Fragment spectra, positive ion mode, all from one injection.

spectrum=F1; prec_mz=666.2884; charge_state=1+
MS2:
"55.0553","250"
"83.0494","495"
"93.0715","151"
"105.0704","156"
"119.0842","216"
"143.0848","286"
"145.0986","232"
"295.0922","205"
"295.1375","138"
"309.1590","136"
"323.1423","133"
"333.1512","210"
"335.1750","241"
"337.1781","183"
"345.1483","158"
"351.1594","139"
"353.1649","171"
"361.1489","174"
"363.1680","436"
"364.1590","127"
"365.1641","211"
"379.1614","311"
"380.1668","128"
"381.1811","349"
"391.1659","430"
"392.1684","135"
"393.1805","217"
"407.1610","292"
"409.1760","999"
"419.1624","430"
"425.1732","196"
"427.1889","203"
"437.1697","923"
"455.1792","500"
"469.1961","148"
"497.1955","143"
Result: Ion formula C36H44NO11+; adduct and structure open. A better scan would help confirm this. Estimated probability 0.96. Eluted at 21.0 min.

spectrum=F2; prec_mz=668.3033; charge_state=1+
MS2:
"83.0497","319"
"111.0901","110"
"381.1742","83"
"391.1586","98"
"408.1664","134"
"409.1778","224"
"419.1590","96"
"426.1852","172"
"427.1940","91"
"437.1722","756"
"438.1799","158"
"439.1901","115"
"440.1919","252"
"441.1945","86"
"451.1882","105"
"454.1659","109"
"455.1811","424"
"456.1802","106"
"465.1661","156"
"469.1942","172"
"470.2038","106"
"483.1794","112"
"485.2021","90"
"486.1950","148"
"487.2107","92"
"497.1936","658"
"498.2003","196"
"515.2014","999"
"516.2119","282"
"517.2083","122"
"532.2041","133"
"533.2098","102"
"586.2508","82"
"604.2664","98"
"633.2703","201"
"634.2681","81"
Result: Tentative composition C36H46NO11+. This spectrum alone may not be enough to confirm it. Eluted at 21.0 min.

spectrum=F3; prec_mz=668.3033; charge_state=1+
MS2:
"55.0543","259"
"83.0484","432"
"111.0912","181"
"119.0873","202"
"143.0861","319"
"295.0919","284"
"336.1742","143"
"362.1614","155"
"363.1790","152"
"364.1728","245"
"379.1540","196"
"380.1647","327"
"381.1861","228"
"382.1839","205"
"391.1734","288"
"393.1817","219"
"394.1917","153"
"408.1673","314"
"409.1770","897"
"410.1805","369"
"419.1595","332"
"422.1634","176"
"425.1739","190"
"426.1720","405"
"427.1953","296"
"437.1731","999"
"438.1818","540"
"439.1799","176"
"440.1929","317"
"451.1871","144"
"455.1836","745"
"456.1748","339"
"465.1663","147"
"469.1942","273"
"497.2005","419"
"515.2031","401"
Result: Peaks explained: 497.2005 C24H33O11+, 427.1953 C21H31O9+, 426.1720 C20H28NO9+, 391.1734 C21H27O7+, 83.0484 C5H7O+, 55.0543 C4H7+. Tentative composition C36H46NO11+. Eluted at 21.0 min.

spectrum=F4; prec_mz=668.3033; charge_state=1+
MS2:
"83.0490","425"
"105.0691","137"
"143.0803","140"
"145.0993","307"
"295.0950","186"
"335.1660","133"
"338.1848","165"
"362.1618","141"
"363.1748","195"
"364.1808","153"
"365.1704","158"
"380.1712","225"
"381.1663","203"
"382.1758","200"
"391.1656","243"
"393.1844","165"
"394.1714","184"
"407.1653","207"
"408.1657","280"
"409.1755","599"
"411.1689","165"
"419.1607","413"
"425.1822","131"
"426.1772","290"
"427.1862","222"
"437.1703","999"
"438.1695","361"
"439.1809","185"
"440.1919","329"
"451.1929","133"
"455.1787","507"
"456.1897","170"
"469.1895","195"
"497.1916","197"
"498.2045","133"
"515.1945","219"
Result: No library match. No confident formula. By mass alone: 143.0803 C6H11N2O2+, 105.0691 C8H9+. Eluted at 21.1 min.

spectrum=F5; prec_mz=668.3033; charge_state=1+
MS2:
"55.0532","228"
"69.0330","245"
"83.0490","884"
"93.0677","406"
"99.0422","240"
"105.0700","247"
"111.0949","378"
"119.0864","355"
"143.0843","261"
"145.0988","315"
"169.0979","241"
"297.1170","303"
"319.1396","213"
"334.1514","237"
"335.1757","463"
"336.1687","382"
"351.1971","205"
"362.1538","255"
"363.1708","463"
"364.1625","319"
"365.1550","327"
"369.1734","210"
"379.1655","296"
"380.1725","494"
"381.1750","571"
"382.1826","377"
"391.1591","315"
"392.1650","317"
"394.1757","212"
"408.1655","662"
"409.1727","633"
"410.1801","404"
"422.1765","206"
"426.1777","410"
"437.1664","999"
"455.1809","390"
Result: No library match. No confident formula. By mass alone: 105.0700 C8H9+, 55.0532 C4H7+. Eluted at 21.1 min.

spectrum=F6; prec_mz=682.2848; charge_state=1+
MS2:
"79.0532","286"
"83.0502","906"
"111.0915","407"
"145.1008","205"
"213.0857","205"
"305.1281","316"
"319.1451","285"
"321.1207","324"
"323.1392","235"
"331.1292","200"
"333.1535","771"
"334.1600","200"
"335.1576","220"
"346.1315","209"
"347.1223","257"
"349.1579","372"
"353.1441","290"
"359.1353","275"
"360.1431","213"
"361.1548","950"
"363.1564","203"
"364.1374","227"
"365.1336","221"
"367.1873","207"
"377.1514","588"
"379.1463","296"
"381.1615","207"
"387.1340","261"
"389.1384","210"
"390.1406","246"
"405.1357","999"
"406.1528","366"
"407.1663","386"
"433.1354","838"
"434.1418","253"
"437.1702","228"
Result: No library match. No confident formula. By mass alone: 145.1008 C11H13+, 111.0915 C6H11N2+. Eluted at 21.2 min.

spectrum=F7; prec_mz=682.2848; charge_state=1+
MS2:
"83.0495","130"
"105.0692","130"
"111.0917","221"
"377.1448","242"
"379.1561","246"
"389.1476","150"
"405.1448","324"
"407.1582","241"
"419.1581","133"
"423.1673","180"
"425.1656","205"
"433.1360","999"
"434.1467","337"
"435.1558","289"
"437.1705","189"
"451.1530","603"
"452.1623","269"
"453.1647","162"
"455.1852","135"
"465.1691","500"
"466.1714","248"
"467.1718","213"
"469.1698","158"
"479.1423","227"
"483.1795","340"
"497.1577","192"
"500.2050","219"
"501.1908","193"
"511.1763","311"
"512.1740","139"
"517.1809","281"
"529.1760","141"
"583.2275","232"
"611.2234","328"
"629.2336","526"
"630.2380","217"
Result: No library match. No confident formula. By mass alone: 111.0917 C6H11N2+, 105.0692 C8H9+, 83.0495 C5H7O+. Eluted at 21.2 min.

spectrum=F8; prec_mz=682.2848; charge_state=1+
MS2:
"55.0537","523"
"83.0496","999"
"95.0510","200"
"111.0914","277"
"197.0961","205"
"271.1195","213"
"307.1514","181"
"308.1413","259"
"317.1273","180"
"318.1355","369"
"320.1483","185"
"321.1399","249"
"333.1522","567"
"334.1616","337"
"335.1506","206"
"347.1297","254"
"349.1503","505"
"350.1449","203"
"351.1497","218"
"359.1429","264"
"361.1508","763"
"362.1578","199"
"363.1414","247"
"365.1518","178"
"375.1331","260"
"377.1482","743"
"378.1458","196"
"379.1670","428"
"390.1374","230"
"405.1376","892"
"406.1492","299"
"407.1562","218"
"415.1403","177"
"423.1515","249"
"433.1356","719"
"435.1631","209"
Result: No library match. Tentative formulas, best first: C36H44NO12+, score 0.11. By mass alone: 111.0914 C6H11N2+, 83.0496 C5H7O+, 55.0537 C4H7+. Eluted at 21.2 min.

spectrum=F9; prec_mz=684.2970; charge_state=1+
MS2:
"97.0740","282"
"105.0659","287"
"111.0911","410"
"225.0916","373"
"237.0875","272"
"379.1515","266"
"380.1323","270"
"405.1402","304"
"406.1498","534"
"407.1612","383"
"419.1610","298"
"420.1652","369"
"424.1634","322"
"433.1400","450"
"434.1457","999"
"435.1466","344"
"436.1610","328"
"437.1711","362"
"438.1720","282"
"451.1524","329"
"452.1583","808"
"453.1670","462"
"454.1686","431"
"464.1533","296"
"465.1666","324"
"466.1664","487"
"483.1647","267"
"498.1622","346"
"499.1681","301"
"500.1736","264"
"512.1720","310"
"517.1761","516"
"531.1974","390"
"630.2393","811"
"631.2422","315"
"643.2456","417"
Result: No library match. No confident formula. By mass alone: 111.0911 C6H11N2+. Eluted at 21.2 min.

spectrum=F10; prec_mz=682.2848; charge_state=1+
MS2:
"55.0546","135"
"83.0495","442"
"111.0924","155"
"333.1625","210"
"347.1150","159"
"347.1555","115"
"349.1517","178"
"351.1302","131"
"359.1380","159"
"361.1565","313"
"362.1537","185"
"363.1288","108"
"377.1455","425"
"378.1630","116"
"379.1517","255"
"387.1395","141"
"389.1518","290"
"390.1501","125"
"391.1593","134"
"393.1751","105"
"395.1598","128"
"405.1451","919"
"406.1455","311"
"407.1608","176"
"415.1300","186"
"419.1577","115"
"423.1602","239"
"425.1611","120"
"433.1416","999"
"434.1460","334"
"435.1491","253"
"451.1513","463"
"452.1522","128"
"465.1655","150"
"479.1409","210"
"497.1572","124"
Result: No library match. No confident formula. By mass alone: 111.0924 C6H11N2+, 83.0495 C5H7O+, 55.0546 C4H7+. Eluted at 21.3 min.

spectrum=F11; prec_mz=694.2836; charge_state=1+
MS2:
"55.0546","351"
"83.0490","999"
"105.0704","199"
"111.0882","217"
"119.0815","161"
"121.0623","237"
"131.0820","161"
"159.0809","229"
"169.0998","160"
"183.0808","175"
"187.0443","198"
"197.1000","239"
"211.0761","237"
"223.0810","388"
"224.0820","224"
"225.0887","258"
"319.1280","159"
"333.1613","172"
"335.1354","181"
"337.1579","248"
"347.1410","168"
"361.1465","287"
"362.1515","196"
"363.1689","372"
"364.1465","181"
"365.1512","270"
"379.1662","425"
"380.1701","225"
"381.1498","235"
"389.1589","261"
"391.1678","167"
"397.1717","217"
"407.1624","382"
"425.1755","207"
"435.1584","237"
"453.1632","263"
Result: Ion formula C37H44NO12+; adduct and structure open. Likely class: Prenol lipids. A better scan would help confirm this. Estimated probability 0.97. Eluted at 21.3 min.

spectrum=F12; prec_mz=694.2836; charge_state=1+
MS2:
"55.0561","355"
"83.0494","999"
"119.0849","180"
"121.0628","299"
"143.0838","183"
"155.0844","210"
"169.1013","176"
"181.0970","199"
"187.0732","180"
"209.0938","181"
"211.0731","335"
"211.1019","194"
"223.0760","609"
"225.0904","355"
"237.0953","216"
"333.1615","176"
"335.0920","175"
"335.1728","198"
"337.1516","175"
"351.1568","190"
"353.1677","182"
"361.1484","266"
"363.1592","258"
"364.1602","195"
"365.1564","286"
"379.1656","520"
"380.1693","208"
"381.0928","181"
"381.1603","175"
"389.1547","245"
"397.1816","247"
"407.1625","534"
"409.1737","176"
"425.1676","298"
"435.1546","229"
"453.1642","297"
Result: Ion formula C37H44NO12+; adduct and structure open. Likely class: Prenol lipids. A better scan would help confirm this. Estimated probability 0.97. Eluted at 21.4 min.

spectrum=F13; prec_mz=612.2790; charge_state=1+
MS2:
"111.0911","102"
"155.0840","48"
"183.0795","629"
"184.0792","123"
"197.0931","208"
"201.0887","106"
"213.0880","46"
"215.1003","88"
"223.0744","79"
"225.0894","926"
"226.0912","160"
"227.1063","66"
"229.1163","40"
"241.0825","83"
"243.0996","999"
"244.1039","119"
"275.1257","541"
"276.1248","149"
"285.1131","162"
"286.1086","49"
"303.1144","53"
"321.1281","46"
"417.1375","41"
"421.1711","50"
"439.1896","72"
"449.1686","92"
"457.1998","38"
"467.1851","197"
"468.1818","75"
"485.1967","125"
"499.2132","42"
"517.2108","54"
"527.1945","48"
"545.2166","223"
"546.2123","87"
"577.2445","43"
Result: Fragment formulas: 275.1257 C16H19O4+, 243.0996 C15H15O3+, 183.0795 C13H11O+. C33H42NO10+; most likely C33H38O10 as [M+NH4]+. No structure assigned. Estimated probability 0.86. Eluted at 21.4 min.

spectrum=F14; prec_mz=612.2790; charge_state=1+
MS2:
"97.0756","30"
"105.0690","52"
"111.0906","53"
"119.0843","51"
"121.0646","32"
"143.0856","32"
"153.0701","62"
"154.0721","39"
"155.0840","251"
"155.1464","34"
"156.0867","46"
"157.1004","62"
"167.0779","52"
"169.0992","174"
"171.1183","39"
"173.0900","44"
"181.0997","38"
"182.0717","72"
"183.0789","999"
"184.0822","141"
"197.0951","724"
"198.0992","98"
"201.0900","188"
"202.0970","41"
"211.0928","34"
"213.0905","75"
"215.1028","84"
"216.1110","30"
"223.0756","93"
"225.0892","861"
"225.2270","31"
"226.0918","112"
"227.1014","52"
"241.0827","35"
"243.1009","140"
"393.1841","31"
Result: C33H42NO10+; most likely C33H38O10 as [M+NH4]+. No structure assigned. A better scan would help confirm this. Estimated probability 0.81. Eluted at 21.4 min.

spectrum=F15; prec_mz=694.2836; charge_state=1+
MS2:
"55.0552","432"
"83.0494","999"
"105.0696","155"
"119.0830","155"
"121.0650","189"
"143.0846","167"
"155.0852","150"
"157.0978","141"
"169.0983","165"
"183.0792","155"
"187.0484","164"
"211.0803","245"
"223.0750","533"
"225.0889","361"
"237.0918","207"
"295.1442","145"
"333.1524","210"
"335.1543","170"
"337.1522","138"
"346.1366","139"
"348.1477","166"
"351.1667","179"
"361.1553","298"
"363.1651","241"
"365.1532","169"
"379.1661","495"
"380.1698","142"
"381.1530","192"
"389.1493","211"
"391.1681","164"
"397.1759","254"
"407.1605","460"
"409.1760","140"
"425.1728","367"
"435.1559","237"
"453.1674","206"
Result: Ion formula C37H44NO12+; adduct and structure open. Likely class: Prenol lipids. A better scan would help confirm this. Estimated probability 0.97. Eluted at 21.4 min.

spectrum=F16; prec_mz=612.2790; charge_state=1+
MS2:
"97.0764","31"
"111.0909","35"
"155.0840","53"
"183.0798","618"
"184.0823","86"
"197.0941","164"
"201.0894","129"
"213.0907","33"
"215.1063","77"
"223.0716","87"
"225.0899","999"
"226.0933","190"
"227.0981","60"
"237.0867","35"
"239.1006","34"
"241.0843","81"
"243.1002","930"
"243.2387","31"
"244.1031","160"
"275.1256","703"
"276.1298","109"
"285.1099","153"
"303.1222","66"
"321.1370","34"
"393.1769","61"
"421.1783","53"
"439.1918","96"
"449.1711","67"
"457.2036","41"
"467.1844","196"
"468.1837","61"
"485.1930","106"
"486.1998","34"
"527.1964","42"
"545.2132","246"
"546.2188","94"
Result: Fragment formulas: 275.1256 C16H19O4+, 243.1002 C15H15O3+, 183.0798 C13H11O+. C33H42NO10+; most likely C33H38O10 as [M+NH4]+. No structure assigned. Estimated probability 0.86. Eluted at 21.4 min.

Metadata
Source: Sarcandra hainanensis
Acquired on: 6520B Q-TOF LC/MS
Sample: material: plant extract
Project: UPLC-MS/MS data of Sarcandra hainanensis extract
